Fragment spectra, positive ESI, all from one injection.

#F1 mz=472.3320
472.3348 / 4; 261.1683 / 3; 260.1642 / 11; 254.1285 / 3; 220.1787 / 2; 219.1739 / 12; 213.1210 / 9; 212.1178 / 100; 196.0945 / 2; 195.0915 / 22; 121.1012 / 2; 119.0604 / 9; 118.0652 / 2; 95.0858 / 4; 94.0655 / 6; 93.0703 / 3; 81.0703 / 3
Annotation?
Tentative composition C31H42N3O+. RT = 2047 s.
Assigned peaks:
94.0655 C6H8N+
119.0604 C7H7N2+
195.0915 C13H11N2+
212.1178 C13H14N3+
219.1739 C15H23O+
472.3348 C31H42N3O+ (precursor)

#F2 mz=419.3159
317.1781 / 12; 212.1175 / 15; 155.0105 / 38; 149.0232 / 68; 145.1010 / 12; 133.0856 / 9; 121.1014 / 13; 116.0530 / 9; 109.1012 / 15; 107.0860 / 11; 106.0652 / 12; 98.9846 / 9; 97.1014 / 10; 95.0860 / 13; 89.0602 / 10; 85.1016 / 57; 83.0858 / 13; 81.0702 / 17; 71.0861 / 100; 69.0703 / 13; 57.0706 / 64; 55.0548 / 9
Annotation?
Tentatively Diisononyl phthalate, CC(C)CCCCCCOC(=O)c1ccccc1C(=O)OCCCCCCC(C)C or a related isomer (C26H42O4, [M+H]+). Likely class: Benzene and substituted derivatives. RT = 2042 s.
Assigned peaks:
55.0548 C4H7+
57.0706 C4H9+
69.0703 C5H9+
71.0861 C5H11+
81.0702 C6H9+
83.0858 C6H11+
85.1016 C6H13+
95.0860 C7H11+
97.1014 C7H13+
107.0860 C8H11+
109.1012 C8H13+
121.1014 C9H13+
145.1010 C11H13+
149.0232 C8H5O3+
Candidates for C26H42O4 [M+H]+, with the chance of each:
Diisononyl phthalate, CC(C)CCCCCCOC(=O)c1ccccc1C(=O)OCCCCCCC(C)C, p=58%
Bis(3,5,5-trimethylhexyl) phthalate, CC(CCOC(=O)c1ccccc1C(=O)OCCC(C)CC(C)(C)C)CC(C)(C)C, p=4%
other, p=38%

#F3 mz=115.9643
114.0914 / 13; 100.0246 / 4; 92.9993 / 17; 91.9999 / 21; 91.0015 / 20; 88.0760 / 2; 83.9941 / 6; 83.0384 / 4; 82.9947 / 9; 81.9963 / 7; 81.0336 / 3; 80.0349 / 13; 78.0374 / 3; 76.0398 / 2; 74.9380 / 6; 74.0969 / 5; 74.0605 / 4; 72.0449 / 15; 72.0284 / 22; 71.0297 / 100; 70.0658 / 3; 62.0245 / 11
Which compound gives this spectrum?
No annotation. RT = 2046 s

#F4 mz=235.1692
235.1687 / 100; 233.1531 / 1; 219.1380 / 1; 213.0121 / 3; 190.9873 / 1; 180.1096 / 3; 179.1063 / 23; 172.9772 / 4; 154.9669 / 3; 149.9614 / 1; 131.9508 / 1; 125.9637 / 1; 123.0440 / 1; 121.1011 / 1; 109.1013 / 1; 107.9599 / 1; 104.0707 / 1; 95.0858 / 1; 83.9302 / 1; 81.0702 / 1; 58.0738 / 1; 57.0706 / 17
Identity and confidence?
Tentatively 3,5-Ditert-butyl-4-hydroxybenzaldehyde, CC(C)(C)c1cc(C=O)cc(C(C)(C)C)c1O or a related isomer (C15H22O2, [M+H]+). RT = 2047 s.
Assigned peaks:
57.0706 C4H9+
81.0702 C6H9+
95.0858 C7H11+
179.1063 C11H15O2+
235.1687 C15H23O2+ (precursor)
Candidates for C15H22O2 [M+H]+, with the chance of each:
3,5-Ditert-butyl-4-hydroxybenzaldehyde, CC(C)(C)c1cc(C=O)cc(C(C)(C)C)c1O, p=41%
3,5-Di-tert-butylsalicylaldehyde, CC(C)(C)c1cc(C=O)c(O)c(C(C)(C)C)c1, p=6%
other, p=53%

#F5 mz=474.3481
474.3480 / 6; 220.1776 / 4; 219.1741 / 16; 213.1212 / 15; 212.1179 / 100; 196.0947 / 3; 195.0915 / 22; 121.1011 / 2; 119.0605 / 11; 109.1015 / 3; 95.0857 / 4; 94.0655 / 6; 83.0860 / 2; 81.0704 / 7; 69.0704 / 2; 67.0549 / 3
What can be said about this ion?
Low-mass fragments fit 119.0605 C7H7N2+, 94.0655 C6H8N+, 81.0704 C6H9+. RT = 2042 s

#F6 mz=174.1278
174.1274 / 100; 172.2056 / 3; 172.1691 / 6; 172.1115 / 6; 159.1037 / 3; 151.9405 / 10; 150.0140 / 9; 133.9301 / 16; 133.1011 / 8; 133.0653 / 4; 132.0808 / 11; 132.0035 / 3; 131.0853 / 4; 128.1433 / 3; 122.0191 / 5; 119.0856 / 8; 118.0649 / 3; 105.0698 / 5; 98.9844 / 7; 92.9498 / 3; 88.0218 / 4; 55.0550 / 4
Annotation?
Tentative composition C12H16N+. The call may need more than this one scan. RT = 2045 s

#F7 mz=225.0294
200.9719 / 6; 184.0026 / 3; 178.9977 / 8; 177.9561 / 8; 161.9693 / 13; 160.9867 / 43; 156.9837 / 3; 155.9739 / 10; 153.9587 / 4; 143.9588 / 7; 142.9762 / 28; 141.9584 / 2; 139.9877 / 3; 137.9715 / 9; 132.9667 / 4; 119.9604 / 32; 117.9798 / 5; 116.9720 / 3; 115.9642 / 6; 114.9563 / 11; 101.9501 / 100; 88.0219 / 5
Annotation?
Likely inorganic or metal-containing ion. RT = 2047 s

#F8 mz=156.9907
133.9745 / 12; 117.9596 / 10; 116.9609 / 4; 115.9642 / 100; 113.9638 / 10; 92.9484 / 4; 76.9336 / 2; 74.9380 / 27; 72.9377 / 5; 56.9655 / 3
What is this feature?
Likely inorganic or metal-containing ion. RT = 2047 s

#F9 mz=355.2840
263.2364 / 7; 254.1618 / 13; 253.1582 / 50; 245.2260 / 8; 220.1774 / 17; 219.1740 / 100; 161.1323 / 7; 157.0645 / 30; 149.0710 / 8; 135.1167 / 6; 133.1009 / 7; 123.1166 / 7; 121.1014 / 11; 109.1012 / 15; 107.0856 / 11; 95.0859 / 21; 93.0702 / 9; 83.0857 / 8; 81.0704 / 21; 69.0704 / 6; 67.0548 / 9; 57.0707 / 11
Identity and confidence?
Likely formula C21H38O4 ([M+H]+, ion C21H39O4+). Some main peaks are unassigned, so the spectrum may be mixed. RT = 2045 s

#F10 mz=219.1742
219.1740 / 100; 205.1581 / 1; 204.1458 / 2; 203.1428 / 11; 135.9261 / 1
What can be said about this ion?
Likely formula C15H22O ([M+H]+, ion C15H23O+). RT = 2044 s.
Assigned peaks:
203.1428 C14H19O+
205.1581 C14H21O+
219.1740 C15H23O+ (precursor)
Candidates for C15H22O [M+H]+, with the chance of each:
3,4,4a,8,8-pentamethyl-6,7-dihydro-5H-naphthalen-2-one, CC1=C(C)C2(C)CCCC(C)(C)C2=CC1=O, p=5%
2,2,3,4,5,6,7-heptamethyl-4H-1-benzofuran, CC1=C2OC(C)(C)C(C)=C2C(C)C(C)=C1C, p=5%
CC1C(=O)C2=C(CC(C)(C)C2)C2(C)CCC12 (in silico), p=4%
other, p=86%

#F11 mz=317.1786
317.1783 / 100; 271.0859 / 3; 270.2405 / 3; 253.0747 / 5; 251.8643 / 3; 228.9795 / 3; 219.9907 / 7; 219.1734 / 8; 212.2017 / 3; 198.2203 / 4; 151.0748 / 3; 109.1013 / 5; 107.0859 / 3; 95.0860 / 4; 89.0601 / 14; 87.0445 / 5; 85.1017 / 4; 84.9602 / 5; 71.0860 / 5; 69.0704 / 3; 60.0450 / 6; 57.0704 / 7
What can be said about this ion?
Low-mass fragments fit 109.1013 C8H13+, 107.0859 C8H11+, 95.0860 C7H11+, 89.0601 C4H9O2+, 87.0445 C4H7O2+, 85.1017 C6H13+, 71.0860 C5H11+, 69.0704 C5H9+, 57.0704 C4H9+. Commonly read as 89.0601 (polyethylene glycol unit), though other structures fit. RT = 2046 s

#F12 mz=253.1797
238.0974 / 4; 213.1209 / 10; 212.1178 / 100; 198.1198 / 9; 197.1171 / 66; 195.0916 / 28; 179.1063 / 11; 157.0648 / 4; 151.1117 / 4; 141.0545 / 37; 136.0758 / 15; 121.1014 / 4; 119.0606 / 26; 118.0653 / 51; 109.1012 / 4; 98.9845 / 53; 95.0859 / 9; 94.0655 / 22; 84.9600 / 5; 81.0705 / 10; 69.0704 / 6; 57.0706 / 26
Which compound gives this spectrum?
Likely formula C15H24O3 ([M+H]+, ion C15H25O3+). Some main peaks are unassigned, so the spectrum may be mixed. RT = 2043 s

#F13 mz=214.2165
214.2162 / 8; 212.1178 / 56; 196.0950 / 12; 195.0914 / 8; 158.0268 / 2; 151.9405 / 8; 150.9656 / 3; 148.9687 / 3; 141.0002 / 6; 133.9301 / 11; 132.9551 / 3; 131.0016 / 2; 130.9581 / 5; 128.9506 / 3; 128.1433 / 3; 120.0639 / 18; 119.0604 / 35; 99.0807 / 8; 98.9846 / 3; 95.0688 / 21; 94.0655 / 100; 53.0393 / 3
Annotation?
Tentative composition C13H28NO+. RT = 2042 s

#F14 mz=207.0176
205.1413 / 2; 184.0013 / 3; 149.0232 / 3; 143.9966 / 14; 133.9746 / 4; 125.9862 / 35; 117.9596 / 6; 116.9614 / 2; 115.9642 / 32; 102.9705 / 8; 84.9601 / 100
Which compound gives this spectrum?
Likely inorganic or metal-containing ion. RT = 2044 s

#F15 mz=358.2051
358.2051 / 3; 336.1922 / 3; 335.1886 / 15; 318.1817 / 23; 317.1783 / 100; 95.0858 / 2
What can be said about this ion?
Tentative formulas, best first: C18H32NO4S+ 0.09. RT = 2047 s

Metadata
Organism: Nelumbo nucifera
Instrument: Q Exactive
Study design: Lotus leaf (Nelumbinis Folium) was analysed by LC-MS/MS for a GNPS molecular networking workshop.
Material: leaf
Method: Q Exactive
Project: Workshop molecular network
MassIVE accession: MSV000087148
